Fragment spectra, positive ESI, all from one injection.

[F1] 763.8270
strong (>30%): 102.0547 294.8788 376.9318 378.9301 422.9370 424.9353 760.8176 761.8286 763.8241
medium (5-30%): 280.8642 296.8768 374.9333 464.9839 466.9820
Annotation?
By mass alone: 102.0547 C4H8NO2+. tR 418 s.

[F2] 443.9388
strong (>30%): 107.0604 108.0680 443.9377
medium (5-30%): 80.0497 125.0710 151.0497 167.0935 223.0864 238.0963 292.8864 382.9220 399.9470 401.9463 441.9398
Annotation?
Losses from the precursor: CO2 to 399.9470. By mass alone: 125.0710 C6H9N2O+, 107.0604 C6H7N2+, 80.0497 C5H6N+. tR 417 s.

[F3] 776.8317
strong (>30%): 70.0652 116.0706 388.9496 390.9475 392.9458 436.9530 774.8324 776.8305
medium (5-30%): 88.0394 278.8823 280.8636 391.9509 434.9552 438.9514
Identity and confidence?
By mass alone: 116.0706 C5H10NO2+, 88.0394 C3H6NO2+, 70.0652 C4H8N+. tR 416 s.

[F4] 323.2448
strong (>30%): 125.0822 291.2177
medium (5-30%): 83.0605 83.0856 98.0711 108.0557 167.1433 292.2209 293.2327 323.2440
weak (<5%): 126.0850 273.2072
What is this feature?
Losses from the precursor: CH2O to 293.2327, CH4O to 291.2177. By mass alone: 125.0822 C5H9N4+, 108.0557 C5H6N3+, 98.0711 C4H8N3+, 83.0856 C6H11+, 83.0605 C4H7N2+. Ranked ion formulas (unconfirmed): C17H31N4O2+ 0.40. tR 438 s.

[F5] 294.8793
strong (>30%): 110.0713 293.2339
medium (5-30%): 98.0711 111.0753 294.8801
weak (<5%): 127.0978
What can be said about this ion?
Not annotated. tR 412 s.

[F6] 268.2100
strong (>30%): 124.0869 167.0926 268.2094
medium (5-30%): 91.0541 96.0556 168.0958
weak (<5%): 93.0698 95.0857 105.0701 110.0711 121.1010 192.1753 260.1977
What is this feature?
Unassigned. tR 426 s.

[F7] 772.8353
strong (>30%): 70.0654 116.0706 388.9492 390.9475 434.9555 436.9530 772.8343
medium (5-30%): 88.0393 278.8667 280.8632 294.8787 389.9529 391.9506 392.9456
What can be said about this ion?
By mass alone: 116.0706 C5H10NO2+, 88.0393 C3H6NO2+, 70.0654 C4H8N+. tR 418 s.

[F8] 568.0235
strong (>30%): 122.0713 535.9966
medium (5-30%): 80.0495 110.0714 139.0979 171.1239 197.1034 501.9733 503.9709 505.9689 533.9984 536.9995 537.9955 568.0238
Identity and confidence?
Losses from the precursor: CH4O to 535.9966. By mass alone: 171.1239 C7H15N4O+, 139.0979 C6H11N4+, 122.0713 C6H8N3+, 110.0714 C5H8N3+, 80.0495 C5H6N+. tR 416 s.

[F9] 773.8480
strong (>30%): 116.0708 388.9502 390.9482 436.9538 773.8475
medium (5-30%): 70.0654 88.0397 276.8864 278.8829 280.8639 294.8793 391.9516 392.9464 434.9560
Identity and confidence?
By mass alone: 116.0708 C5H10NO2+, 88.0397 C3H6NO2+, 70.0654 C4H8N+. tR 413 s.

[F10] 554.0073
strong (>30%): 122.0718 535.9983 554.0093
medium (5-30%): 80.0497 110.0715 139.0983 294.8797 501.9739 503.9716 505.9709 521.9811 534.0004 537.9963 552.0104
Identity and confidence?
Losses from the precursor: HF to 534.0004, CH4O to 521.9811. By mass alone: 80.0497 C5H6N+. tR 402 s.

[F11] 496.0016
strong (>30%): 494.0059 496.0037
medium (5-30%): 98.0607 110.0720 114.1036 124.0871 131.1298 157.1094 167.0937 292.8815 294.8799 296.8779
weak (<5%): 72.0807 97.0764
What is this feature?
By mass alone: 97.0764 C5H9N2+, 72.0807 C4H10N+. tR 400 s.

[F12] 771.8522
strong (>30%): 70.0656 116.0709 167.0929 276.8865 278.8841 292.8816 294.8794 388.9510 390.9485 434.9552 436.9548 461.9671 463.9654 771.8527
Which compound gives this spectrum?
By mass alone: 116.0709 C5H10NO2+, 70.0656 C4H8N+. tR 410 s.

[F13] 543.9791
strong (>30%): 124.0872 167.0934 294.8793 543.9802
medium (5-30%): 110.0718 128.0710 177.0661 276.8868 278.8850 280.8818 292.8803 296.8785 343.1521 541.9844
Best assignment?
By mass alone: 128.0710 C6H10NO2+. tR 405 s.

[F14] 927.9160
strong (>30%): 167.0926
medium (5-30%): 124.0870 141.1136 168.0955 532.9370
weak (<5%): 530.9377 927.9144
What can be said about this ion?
By mass alone: 141.1136 C6H13N4+, 124.0870 C6H10N3+. tR 430 s.

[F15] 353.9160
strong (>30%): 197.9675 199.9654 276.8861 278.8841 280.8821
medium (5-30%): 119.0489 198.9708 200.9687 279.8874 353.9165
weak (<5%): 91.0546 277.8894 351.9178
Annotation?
Likely inorganic or metal-containing ion. tR 423 s.

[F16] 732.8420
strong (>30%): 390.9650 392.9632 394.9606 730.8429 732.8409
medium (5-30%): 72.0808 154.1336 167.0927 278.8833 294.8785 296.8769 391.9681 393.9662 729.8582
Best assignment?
By mass alone: 154.1336 C8H16N3+, 72.0808 C4H10N+. tR 428 s.

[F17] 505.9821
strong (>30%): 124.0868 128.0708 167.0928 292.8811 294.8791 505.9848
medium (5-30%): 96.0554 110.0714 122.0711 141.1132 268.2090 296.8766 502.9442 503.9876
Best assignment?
By mass alone: 141.1132 C6H13N4+, 128.0708 C6H10NO2+, 124.0868 C6H10N3+, 122.0711 C6H8N3+, 110.0714 C5H8N3+, 96.0554 C4H6N3+. tR 433 s.

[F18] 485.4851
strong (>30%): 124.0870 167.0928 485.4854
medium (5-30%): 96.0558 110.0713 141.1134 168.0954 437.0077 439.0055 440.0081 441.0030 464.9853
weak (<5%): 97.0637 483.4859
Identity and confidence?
By mass alone: 141.1134 C6H13N4+, 124.0870 C6H10N3+, 110.0713 C5H8N3+, 96.0558 C4H6N3+. tR 416 s.

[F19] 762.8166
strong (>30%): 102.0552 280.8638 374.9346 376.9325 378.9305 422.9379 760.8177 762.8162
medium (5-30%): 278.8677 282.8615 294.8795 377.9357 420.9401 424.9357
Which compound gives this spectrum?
By mass alone: 102.0552 C4H8NO2+. tR 412 s.

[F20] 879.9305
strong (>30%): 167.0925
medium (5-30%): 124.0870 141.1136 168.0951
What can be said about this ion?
By mass alone: 124.0870 C6H10N3+. tR 442 s.

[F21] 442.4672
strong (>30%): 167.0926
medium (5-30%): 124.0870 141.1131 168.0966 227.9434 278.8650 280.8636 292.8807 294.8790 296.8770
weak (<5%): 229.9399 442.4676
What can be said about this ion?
By mass alone: 141.1131 C6H13N4+, 124.0870 C6H10N3+. tR 444 s.

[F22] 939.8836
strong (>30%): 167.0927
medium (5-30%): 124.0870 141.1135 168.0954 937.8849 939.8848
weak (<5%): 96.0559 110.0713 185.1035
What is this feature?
By mass alone: 141.1135 C6H13N4+, 124.0870 C6H10N3+. tR 430 s.

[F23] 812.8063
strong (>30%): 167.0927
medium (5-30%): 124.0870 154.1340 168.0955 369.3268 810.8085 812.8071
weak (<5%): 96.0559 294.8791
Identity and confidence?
By mass alone: 154.1340 C8H16N3+, 124.0870 C6H10N3+. tR 412 s.

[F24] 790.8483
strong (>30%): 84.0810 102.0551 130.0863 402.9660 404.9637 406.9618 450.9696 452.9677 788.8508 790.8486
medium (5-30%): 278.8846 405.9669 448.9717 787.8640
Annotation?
By mass alone: 130.0863 C6H12NO2+, 102.0551 C4H8NO2+, 84.0810 C5H10N+. tR 422 s.

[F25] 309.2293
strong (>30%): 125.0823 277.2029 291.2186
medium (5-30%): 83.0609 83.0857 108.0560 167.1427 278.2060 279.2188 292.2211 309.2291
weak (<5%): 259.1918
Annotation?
Losses from the precursor: H2O to 291.2186, CH2O to 279.2188, CH4O to 277.2029. By mass alone: 125.0823 C5H9N4+, 83.0857 C6H11+, 83.0609 C4H7N2+. Ranked ion formulas (unconfirmed): C16H29N4O2+ 0.10. tR 414 s.

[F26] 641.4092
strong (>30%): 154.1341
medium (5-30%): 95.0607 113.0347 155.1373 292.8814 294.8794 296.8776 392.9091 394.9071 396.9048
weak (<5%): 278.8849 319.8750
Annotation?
By mass alone: 113.0347 C4H5N2O2+, 95.0607 C5H7N2+. tR 414 s.

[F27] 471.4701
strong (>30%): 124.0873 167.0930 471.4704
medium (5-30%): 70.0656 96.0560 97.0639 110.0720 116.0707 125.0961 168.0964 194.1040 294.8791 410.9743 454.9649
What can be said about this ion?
By mass alone: 125.0961 C8H13O+, 116.0707 C5H10NO2+, 70.0656 C4H8N+. tR 405 s.

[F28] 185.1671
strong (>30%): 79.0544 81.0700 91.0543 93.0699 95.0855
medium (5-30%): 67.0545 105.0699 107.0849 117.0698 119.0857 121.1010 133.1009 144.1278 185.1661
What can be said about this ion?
Unassigned. tR 418 s.

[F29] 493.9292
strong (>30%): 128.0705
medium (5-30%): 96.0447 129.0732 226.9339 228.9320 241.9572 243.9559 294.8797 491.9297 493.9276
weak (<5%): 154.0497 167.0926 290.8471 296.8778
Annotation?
Likely inorganic or metal-containing ion. tR 440 s.

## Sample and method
Species: Suberea (sponge)
Sample metadata: method: C18 reversed phase, positive ESI, Bruker ImpactII Qq-TOF; material: frozen sponge tissue; setting: Solomon Islands; extract: dichloromethane-methanol (1:1)
Data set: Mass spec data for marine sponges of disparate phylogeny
